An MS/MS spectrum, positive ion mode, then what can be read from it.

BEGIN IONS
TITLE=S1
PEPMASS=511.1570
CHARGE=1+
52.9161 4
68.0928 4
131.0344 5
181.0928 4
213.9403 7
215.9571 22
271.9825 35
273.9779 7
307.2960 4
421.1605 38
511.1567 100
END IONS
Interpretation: Best ion formula, uncertain: C25H28NaO10+. A better scan would help confirm this. Elutes at 370 s.

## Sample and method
Species: Mus musculus
Acquired on: Q Exactive
Sex: female
Material: uterus
Extract: methanol-water (1:1)
Method: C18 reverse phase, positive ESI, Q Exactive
Title: ABX 3D Mouse Plates 17-21
